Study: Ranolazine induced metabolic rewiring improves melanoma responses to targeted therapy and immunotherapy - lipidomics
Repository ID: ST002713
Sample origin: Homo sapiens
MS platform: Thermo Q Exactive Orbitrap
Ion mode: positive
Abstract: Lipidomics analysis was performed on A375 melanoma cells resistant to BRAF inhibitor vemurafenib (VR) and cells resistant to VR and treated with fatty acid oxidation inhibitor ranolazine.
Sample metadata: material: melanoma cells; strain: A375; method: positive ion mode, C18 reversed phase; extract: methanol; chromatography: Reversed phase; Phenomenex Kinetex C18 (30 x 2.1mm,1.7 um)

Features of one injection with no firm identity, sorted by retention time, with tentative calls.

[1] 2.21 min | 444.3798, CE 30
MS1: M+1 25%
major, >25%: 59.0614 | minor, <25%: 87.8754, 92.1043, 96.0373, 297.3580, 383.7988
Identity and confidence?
Formula candidates: C24H50N3O4+ (37% of fragment height). By mass alone: 59.0614 C2H7N2+.

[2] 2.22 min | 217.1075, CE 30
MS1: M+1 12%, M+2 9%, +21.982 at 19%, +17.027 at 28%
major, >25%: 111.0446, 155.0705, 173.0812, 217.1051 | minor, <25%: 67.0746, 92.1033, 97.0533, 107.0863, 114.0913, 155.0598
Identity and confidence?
By mass alone: 111.0446 C6H7O2+, 107.0863 C8H11+.

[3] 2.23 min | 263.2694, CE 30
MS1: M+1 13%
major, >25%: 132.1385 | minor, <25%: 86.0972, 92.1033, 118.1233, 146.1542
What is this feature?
Possibly a dimer of the ion at 132.1385. By mass alone: 146.1542 C8H20NO+, 132.1385 C7H18NO+.

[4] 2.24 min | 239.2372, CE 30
major, >25%: 57.0708 [C4H9+], 71.0865 [C5H11+], 81.0707 [C6H9+], 85.1021 [C6H13+], 89.0605, 95.0862 [C7H11+], 109.1018 [C8H13+], 123.0810, 137.0967, 151.0108, 151.0284 | minor, <25%: 67.0551 [C5H7+]
Best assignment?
Ion formula C16H31O+; adduct and structure open. Class: Fatty Acyls. The spectrum may be mixed.
Candidates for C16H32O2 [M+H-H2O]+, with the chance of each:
Palmitic acid, CCCCCCCCCCCCCCCC(=O)O: 0.12
Ethyl myristate, CCCCCCCCCCCCCC(=O)OCC: 0.08
Tetradecyl acetate, CCCCCCCCCCCCCCOC(C)=O: 0.05
decyl hexanoate, CCCCCCCCCCOC(=O)CCCCC: 0.04
none of these: 0.71

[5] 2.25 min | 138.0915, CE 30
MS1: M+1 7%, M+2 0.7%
major, >25%: 138.0915 [precursor] | minor, <25%: 92.1023, 110.0968 [C7H12N+ (CO lost)], 121.0890 [C8H11N+•]
Which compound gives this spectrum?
Likely formula C8H11NO ([M+H]+, ion C8H12NO+).
Candidates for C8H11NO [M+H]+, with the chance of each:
1,2,3a,4,5,6-hexahydroindol-3-one, O=C1CNC2=CCCCC12: 0.12
none of these: 0.88

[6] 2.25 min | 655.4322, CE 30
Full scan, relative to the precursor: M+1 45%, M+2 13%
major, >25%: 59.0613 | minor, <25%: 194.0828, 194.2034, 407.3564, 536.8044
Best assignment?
Ion formula probably C34H65NaO8P+. This ion alone may not settle the call. Much of the strong signal is not assigned to this ion.

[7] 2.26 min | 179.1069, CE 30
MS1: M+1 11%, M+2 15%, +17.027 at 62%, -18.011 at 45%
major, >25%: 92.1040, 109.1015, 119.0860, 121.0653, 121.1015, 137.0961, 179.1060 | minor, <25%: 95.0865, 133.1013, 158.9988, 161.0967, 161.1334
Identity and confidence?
Neutral losses: H2O to 161.0967, C2H2O to 137.0961, CH2O2 to 133.1013, C2H4O2 to 119.0860. By mass alone: 133.1013 C10H13+, 121.1015 C9H13+, 121.0653 C8H9O+, 119.0860 C9H11+, 109.1015 C8H13+, 95.0865 C7H11+.

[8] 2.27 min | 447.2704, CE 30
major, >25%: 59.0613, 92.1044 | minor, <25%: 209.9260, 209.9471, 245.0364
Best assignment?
Formula candidates: C21H39N2O8+ (54% of fragment height). By mass alone: 59.0613 C2H7N2+. The spectrum may be mixed.

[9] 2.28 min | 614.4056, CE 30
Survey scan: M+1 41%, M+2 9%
major, >25%: 57.0708 [C4H9+], 71.0864 [C5H11+], 81.0706 [C6H9+], 85.1019 [C6H13+], 91.0549 [C7H7+], 95.0861 [C7H11+], 109.1015 [C8H13+], 111.0446 [C6H7O2+], 129.0550 [C6H9O3+], 239.2370, 385.2954 | minor, <25%: 67.0550 [C5H7+], 69.0343 [C4H5O+], 69.0708 [C5H9+], 81.0342 [C5H5O+], 83.0499 [C5H7O+], 83.0864 [C6H11+], 97.1017 [C7H13+], 105.0340 [C7H5O+], 123.1172 [C9H15+], 367.2846, 491.3378 [C29H47O6+]
Annotation?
Likely formula C36H52O7 ([M+NH4]+, ion C36H56NO7+). This scan alone may not settle the call.
Candidates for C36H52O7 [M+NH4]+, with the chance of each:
CCCCCCCCCCCCCCCC(=O)OCC(O)C1OC(c2ccccc2)OC2COC(c3ccccc3)OC21: 0.10
CCCCCCCCCCCCCCCC(=O)OC1COC(c2ccccc2)OC1C1OC(c2ccccc2)OCC1O (in silico): 0.03
none of these: 0.87

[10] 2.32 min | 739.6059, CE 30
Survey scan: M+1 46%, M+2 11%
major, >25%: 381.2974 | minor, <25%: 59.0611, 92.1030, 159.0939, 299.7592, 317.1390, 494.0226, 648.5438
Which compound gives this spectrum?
Ion formula C42H84NaO8+; adduct and structure open. This ion alone may not settle the call.

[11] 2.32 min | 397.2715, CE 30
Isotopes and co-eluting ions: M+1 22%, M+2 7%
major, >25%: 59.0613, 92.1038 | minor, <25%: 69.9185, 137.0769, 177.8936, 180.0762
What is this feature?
Ion formula C21H42KO4+; adduct and structure open. This ion alone may not settle the call. Much of the strong signal is not assigned to this ion.

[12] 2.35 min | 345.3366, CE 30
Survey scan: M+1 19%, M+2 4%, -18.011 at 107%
major, >25%: 57.0708 [C4H9+], 59.0613, 71.0864 [C5H11+], 85.1020 [C6H13+], 89.0603, 92.1024, 103.0758 [C5H11O2+], 285.2796 [C18H37O2+ (C3H8O lost)] | minor, <25%: 94.1307, 288.1300, 323.2703
Which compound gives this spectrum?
Ion formula probably C21H45O3+.

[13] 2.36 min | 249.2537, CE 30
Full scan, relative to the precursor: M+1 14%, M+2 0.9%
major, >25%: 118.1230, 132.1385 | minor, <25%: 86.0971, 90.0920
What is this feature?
By mass alone: 132.1385 C7H18NO+, 118.1230 C6H16NO+.

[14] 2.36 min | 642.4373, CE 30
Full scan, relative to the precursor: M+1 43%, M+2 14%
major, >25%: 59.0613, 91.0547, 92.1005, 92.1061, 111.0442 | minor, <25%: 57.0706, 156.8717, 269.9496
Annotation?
Ion formula C38H60NO7+; adduct and structure open. This scan alone may not settle the call. Much of the strong signal is not assigned to this ion.

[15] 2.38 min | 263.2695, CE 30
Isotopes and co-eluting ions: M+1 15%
major, >25%: 132.1385 [C7H18NO+] | minor, <25%: 86.0971, 90.0919, 118.1232, 146.1543 [C8H20NO+]
Identity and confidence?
Ion formula probably C14H35N2O2+. This scan alone may not settle the call.

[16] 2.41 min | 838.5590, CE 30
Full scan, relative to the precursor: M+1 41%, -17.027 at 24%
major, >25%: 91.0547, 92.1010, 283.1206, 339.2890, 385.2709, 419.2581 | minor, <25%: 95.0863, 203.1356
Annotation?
Ion formula C46H81NO10P+; adduct and structure open.

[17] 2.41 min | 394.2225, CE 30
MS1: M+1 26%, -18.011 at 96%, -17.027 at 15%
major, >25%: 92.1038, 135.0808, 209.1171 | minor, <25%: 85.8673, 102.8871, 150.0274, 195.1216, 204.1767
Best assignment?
Ion formula C21H32NO6+; adduct and structure open. This scan alone may not settle the call.

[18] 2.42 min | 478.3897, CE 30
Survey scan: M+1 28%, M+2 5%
major, >25%: 88.1128 [C5H14N+] | minor, <25%: 59.0613, 209.1176 [C12H17O3+], 251.1639
What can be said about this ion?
Ion formula probably C29H52NO4+. Class: Steroids and steroid derivatives.

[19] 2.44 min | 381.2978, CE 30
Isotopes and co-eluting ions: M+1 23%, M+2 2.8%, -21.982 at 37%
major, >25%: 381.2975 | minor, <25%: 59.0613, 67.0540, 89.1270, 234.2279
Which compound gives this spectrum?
Ion formula C21H42NaO4+; adduct and structure open. This ion alone may not settle the call.

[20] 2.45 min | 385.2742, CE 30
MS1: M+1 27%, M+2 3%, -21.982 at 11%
major, >25%: 57.0343 [C3H5O+], 59.0613, 67.0551 [C5H7+], 69.0342 [C4H5O+], 81.0705 [C6H9+], 83.0498 [C5H7O+], 91.0546 [C7H7+], 92.0999, 92.1058, 93.0705 [C7H9+], 95.0864 [C7H11+], 96.1258, 105.0705 [C8H9+], 107.0859 [C8H11+], 119.0860 [C9H11+], 123.0811 [C8H11O+], 131.0854 [C10H11+]
What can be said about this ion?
Ion formula C25H37O3+; adduct and structure open. This scan alone may not settle the call.

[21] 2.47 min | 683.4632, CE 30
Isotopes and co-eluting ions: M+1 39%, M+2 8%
major, >25%: 59.0613 [C2H7N2+]
Which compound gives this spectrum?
Ion formula probably C40H63N2O7+. This ion alone may not settle the call.

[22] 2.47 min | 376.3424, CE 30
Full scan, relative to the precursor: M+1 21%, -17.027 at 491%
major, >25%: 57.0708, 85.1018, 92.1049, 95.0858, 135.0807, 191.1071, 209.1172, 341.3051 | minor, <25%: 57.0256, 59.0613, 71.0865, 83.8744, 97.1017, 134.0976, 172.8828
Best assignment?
Ion formula C21H46NO4+; adduct and structure open.
